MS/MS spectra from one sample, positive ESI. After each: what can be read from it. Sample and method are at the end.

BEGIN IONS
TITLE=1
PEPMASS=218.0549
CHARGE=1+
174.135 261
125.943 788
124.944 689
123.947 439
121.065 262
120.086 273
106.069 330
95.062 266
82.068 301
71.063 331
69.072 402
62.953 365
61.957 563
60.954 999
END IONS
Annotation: By mass alone: 95.062 C5H7N2+. No formula scored well. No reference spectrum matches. Retention 18 s.

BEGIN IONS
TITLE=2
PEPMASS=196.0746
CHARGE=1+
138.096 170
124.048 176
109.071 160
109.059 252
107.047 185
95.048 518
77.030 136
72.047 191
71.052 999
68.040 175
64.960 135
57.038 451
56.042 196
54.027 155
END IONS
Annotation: No formula scored well. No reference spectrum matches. Retention 19 s.

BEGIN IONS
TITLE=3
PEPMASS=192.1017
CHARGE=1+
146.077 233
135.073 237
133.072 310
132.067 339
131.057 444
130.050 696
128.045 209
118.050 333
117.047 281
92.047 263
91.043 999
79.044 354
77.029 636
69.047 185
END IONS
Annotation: Ion formula C11H14NO2+; adduct and structure open. This scan alone may not settle the call. Much of the strong signal is not assigned to this ion. Retention 22 s.

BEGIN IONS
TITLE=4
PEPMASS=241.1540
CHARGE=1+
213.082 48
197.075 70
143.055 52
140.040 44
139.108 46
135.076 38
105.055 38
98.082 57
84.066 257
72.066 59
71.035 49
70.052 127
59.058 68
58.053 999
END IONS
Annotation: Candidate ion formulas, none certain: C12H21N2O3+ 0.24. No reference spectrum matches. Retention 25 s.

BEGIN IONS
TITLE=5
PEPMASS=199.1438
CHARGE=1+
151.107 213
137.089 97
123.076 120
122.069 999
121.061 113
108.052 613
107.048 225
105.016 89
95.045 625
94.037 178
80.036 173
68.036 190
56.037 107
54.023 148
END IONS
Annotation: Best ion formula, uncertain: C10H19N2O2+. Much of the strong signal is not assigned to this ion. Retention 25 s.

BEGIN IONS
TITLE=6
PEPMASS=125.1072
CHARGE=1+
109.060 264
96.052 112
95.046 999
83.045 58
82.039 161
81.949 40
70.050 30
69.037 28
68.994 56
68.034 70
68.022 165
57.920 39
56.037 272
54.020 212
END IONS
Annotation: Ion formula C7H13N2+; adduct and structure open. This scan alone may not settle the call. Much of the strong signal is not assigned to this ion. Retention 25 s.

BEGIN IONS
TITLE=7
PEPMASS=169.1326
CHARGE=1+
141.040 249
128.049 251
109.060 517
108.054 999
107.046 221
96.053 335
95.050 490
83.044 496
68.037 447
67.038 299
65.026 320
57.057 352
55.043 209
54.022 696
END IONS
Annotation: Best ion formula, uncertain: C9H17N2O+. This scan alone may not settle the call. Much of the strong signal is not assigned to this ion. Retention 28 s.

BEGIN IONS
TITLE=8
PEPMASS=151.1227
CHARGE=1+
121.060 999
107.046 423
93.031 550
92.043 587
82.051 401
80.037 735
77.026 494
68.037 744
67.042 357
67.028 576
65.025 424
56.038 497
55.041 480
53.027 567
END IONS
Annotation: Best ion formula, uncertain: C9H15N2+. Retention 28 s.

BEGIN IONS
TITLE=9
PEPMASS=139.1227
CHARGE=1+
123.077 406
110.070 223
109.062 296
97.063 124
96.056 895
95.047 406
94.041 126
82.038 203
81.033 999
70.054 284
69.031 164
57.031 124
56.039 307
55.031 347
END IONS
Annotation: Ion formula C8H15N2+; adduct and structure open. This scan alone may not settle the call. Much of the strong signal is not assigned to this ion. Retention 36 s.

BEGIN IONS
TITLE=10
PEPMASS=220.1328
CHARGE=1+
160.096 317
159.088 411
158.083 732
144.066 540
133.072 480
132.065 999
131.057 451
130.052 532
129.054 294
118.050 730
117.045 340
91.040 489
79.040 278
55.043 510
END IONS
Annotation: Ion formula C13H18NO2+; adduct and structure open. This scan alone may not settle the call. Much of the strong signal is not assigned to this ion. Retention 41 s.

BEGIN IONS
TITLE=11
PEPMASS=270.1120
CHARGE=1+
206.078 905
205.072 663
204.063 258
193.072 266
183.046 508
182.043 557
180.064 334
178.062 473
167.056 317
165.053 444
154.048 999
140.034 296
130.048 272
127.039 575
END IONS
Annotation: Likely formula C16H15NO3 ([M+H]+, ion C16H16NO3+). This scan alone may not settle the call. Estimated probability 0.85. Retention 44 s.
Assigned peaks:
- 204.063 C11H10NO3+ (loss of C5H6)
- 180.064 C9H10NO3+ (loss of C7H6)
- 154.048 C7H8NO3+
- 140.034 C6H6NO3+
- 130.048 C5H8NO3+
- 127.039 C6H7O3+

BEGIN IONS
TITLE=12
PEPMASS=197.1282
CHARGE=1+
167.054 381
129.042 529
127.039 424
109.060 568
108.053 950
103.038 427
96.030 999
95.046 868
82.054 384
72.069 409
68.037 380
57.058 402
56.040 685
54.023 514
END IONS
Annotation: Best ion formula, uncertain: C10H17N2O2+. Another ion of the same compound would help confirm this. Much of the strong signal is not assigned to this ion. Retention 47 s.

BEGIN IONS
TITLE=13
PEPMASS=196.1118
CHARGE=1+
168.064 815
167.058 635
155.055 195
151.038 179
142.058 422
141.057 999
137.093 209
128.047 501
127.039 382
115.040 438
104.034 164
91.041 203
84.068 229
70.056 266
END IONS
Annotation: Ion formula C14H14N+; adduct and structure open. This scan alone may not settle the call. Much of the strong signal is not assigned to this ion. Retention 50 s.

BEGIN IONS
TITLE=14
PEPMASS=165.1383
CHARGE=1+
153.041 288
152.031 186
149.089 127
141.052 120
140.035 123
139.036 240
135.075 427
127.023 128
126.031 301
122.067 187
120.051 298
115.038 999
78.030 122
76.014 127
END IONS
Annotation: No formula scored well. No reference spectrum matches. Retention 53 s.

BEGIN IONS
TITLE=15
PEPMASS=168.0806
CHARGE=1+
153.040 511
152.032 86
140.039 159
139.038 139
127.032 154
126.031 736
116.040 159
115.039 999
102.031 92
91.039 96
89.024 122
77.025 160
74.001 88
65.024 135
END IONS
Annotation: Best ion formula, uncertain: C12H10N+. Possibly formed in the source. Much of the strong signal is not assigned to this ion. Retention 54 s.

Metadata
Study organism: Marine sponges, algae and tunicates
Preparation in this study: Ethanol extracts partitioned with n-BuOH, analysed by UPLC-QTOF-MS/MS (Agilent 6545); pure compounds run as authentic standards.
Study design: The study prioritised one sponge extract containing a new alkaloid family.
Method: UPLC-QTOF MS/MS, Agilent 6545
Extract: n-BuOH partition of EtOH extract
Material: marine sponge n-BuOH extract
Study: Marine Specimens Lab
